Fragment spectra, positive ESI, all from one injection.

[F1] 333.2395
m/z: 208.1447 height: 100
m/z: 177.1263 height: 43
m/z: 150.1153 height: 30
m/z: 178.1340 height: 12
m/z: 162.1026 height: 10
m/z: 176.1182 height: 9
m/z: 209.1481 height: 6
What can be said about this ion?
Low-mass fragments fit 162.1026 C9H12N3+. Retention time: 76 s.

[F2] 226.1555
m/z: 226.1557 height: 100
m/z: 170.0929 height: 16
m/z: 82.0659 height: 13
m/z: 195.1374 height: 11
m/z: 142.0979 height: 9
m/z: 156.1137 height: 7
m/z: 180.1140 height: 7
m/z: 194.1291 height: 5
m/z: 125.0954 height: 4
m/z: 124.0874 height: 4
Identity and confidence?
Low-mass fragments fit 82.0659 C5H8N+. Retention time: 75 s.

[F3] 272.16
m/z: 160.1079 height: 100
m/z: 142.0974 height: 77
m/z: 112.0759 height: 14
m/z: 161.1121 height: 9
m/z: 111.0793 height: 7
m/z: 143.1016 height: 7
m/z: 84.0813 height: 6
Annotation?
Low-mass fragments fit 160.1079 C6H14N3O2+, 142.0974 C6H12N3O+, 112.0759 C6H10NO+, 84.0813 C5H10N+. Retention time: 66 s.

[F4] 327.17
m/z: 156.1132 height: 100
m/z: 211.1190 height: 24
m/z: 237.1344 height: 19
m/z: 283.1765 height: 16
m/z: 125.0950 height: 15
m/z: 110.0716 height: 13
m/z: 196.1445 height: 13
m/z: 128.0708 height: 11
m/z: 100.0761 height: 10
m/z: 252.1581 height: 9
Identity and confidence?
Low-mass fragments fit 156.1132 C7H14N3O+, 128.0708 C6H10NO2+, 110.0716 C5H8N3+, 100.0761 C5H10NO+. Retention time: 72 s.

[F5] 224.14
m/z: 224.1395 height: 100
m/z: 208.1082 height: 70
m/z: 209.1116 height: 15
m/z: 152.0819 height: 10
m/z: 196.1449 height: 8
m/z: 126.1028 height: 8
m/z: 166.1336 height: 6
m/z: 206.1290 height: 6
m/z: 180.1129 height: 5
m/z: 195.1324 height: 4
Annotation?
Low-mass fragments fit 166.1336 C9H16N3+, 152.0819 C7H10N3O+, 126.1028 C6H12N3+. Retention time: 71 s.

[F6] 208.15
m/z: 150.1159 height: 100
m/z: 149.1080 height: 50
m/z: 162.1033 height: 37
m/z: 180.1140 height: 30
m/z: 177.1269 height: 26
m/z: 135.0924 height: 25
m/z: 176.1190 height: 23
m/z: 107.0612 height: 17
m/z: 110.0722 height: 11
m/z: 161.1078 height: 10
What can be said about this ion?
No annotation. Retention time: 73 s.

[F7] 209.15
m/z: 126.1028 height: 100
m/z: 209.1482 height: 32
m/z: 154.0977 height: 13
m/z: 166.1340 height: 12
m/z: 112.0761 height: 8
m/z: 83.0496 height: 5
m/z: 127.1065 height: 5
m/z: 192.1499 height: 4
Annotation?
Low-mass fragments fit 166.1340 C9H16N3+, 126.1028 C6H12N3+. Retention time: 76 s.

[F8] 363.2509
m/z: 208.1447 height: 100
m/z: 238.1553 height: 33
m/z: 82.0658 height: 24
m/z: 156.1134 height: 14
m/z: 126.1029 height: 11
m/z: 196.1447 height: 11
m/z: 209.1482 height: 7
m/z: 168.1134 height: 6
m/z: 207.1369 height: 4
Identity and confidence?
Low-mass fragments fit 168.1134 C8H14N3O+, 156.1134 C7H14N3O+, 126.1029 C6H12N3+, 82.0658 C5H8N+. Retention time: 75 s.

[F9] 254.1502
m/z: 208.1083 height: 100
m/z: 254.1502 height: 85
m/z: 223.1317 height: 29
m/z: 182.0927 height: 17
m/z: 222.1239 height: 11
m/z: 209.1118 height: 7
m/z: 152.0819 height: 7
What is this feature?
Low-mass fragments fit 152.0819 C7H10N3O+. Retention time: 76 s.

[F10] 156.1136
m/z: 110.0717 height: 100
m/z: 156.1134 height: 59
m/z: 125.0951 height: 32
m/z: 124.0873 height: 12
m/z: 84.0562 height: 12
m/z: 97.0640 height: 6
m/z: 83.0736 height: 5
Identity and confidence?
Unassigned. Retention time: 75 s.

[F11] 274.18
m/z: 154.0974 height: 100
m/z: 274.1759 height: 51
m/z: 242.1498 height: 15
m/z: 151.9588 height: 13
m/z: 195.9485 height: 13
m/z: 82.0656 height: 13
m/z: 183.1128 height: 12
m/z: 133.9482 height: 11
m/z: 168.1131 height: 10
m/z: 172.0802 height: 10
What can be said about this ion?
Low-mass fragments fit 82.0656 C5H8N+. Retention time: 65 s.

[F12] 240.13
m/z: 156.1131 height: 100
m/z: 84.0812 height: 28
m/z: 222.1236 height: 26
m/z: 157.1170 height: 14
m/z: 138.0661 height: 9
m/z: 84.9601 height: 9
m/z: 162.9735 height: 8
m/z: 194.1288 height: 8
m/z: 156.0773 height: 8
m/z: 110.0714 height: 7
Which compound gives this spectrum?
Low-mass fragments fit 156.1131 C7H14N3O+. Retention time: 66 s.

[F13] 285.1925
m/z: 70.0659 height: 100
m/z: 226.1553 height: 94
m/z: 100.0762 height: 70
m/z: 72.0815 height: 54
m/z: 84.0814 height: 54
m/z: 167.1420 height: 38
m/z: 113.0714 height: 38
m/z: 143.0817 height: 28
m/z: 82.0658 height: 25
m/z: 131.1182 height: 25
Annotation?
Low-mass fragments fit 143.0817 C6H11N2O2+, 131.1182 C6H15N2O+, 113.0714 C5H9N2O+, 100.0762 C5H10NO+, 84.0814 C5H10N+, 82.0658 C5H8N+, 72.0815 C4H10N+, 70.0659 C4H8N+. Possible markers: 84.0814 (lysine or pipecolate immonium), 70.0659 (proline immonium). Retention time: 77 s.

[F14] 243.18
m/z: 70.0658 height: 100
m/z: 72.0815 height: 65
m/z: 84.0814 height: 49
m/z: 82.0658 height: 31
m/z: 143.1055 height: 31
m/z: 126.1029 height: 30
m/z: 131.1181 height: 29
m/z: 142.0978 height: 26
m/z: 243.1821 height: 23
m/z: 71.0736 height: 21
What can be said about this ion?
Low-mass fragments fit 142.0978 C6H12N3O+, 131.1181 C6H15N2O+, 72.0815 C4H10N+. Retention time: 77 s.

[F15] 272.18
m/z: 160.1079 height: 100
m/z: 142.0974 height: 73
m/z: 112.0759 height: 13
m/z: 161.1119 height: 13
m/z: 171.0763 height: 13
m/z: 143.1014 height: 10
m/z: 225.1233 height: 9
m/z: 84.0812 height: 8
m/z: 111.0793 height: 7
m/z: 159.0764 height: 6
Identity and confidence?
Low-mass fragments fit 142.0974 C6H12N3O+, 112.0759 C6H10NO+, 84.0812 C5H10N+. Retention time: 66 s.

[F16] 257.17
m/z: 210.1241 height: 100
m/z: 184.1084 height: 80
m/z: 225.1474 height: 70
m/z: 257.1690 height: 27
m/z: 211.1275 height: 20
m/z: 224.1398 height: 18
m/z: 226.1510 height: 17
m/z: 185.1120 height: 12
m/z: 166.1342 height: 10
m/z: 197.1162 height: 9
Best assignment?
No annotation. Retention time: 77 s.

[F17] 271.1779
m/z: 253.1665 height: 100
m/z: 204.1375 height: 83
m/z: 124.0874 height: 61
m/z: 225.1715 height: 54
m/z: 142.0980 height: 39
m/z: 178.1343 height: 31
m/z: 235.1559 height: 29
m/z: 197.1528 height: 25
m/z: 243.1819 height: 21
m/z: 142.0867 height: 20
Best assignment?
Low-mass fragments fit 142.0867 C7H12NO2+. Retention time: 74 s.

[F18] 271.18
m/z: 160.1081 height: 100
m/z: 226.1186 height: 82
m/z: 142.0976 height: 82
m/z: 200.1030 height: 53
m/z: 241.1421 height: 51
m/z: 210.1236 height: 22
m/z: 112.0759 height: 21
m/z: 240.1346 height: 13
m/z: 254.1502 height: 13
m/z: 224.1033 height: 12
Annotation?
Low-mass fragments fit 112.0759 C6H10NO+. Retention time: 71 s.

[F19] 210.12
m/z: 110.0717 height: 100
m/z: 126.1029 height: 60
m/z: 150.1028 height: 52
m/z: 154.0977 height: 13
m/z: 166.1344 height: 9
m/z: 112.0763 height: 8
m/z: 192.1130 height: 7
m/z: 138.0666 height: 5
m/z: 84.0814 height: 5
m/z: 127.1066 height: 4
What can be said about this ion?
Low-mass fragments fit 126.1029 C6H12N3+, 112.0763 C6H10NO+. Retention time: 78 s.

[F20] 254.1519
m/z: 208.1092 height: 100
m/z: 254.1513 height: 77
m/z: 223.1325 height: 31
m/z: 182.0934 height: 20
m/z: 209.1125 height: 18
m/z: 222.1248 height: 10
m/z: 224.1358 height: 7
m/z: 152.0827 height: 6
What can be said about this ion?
No confident match or formula. Retention time: 73 s.

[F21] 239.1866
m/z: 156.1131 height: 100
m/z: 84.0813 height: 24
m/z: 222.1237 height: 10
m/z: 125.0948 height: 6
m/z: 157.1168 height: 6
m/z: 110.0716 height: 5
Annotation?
Low-mass fragments fit 156.1131 C7H14N3O+, 110.0716 C5H8N3+, 84.0813 C5H10N+. Possible markers: 84.0813 (lysine or pipecolate immonium). Retention time: 66 s.

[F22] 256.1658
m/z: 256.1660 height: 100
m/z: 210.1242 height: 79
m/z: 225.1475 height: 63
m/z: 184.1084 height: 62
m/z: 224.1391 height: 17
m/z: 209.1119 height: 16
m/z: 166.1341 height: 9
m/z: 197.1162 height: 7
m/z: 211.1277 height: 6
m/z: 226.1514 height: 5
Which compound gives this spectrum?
Low-mass fragments fit 166.1341 C9H16N3+. Retention time: 77 s.

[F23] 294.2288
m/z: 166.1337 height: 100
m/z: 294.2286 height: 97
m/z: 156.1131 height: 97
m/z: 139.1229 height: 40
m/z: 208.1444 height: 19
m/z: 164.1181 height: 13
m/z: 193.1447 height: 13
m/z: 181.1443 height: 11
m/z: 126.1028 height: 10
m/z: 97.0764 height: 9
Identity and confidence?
Low-mass fragments fit 166.1337 C9H16N3+, 164.1181 C9H14N3+, 156.1131 C7H14N3O+, 139.1229 C8H15N2+, 126.1028 C6H12N3+, 97.0764 C5H9N2+. Retention time: 66 s.

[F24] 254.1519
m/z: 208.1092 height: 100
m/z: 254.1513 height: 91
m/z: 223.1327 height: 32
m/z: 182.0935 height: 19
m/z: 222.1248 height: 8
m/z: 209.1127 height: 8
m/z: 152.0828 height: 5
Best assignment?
Unassigned. Retention time: 73 s.

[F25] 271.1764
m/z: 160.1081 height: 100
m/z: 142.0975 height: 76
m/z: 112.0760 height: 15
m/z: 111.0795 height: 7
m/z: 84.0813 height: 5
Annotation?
Low-mass fragments fit 160.1081 C6H14N3O2+, 142.0975 C6H12N3O+, 112.0760 C6H10NO+, 84.0813 C5H10N+. Retention time: 67 s.

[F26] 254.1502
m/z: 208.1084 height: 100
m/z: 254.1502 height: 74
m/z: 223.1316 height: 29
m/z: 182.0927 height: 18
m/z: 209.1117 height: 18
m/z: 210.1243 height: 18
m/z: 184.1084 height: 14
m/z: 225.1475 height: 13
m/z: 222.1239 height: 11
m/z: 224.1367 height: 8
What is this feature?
No annotation. Retention time: 76 s.

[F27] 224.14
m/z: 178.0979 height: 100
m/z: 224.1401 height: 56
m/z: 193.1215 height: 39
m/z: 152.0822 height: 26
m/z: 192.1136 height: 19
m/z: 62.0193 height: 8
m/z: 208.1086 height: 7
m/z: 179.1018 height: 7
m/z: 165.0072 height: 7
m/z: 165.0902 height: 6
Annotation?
Unknown. Retention time: 75 s.

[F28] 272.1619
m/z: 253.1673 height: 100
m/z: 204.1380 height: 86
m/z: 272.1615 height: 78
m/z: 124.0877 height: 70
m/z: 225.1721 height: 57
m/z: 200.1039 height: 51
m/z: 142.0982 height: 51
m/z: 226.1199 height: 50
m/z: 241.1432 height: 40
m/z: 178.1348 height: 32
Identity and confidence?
Unassigned. Retention time: 74 s.

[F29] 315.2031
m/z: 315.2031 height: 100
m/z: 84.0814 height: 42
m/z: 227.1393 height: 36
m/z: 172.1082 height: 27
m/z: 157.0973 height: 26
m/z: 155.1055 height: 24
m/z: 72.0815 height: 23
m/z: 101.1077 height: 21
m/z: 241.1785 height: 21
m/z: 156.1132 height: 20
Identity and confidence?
Low-mass fragments fit 172.1082 C7H14N3O2+, 157.0973 C7H13N2O2+, 156.1132 C7H14N3O+, 101.1077 C5H13N2+, 84.0814 C5H10N+, 72.0815 C4H10N+. Possible markers: 84.0814 (lysine or pipecolate immonium). Retention time: 76 s.

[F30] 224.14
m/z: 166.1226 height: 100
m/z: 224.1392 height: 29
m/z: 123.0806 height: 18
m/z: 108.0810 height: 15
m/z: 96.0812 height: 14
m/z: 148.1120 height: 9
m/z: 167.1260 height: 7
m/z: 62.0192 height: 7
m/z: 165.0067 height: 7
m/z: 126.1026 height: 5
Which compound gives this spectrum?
Low-mass fragments fit 148.1120 C10H14N+, 123.0806 C8H11O+, 108.0810 C7H10N+, 96.0812 C6H10N+. Retention time: 67 s.

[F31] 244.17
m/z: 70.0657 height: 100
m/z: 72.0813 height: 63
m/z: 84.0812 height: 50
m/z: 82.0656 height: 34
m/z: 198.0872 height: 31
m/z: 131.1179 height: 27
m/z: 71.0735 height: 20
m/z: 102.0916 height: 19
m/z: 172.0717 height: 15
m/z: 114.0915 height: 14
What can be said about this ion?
Low-mass fragments fit 114.0915 C6H12NO+, 84.0812 C5H10N+, 82.0656 C5H8N+, 72.0813 C4H10N+, 70.0657 C4H8N+. Possible markers: 84.0812 (lysine or pipecolate immonium), 70.0657 (proline immonium). Retention time: 68 s.

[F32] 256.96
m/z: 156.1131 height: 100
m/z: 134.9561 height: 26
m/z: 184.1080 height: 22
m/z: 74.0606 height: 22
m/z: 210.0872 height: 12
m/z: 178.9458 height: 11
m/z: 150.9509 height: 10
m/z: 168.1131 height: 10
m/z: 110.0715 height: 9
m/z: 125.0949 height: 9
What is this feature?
Reads as inorganic or metal-containing ion. A better scan would help confirm this. (p = 0.78). Retention time: 69 s.

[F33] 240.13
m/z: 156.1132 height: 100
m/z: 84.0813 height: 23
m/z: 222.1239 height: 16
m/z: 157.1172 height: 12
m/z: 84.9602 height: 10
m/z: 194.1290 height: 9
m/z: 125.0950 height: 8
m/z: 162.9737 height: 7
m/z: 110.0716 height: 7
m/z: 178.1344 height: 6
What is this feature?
Low-mass fragments fit 156.1132 C7H14N3O+, 110.0716 C5H8N3+. Retention time: 72 s.

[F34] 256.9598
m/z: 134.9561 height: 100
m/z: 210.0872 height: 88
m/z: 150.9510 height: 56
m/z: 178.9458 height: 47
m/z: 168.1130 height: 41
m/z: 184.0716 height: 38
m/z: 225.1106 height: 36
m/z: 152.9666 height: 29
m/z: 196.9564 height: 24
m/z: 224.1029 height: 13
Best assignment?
Reads as inorganic or metal-containing ion. A better scan would help confirm this. (p = 0.78). Retention time: 65 s.

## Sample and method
Source: Euphorbiaceae
MS platform: Q-Exactive Plus
Preparation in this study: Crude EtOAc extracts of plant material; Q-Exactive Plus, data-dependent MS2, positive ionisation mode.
Extract: ethyl acetate
Method: Q-Exactive Plus, ddMS2, positive mode
Material: plant crude extract
Setting: New Caledonia
Study: New Caledonian Euphorbiaceae part1
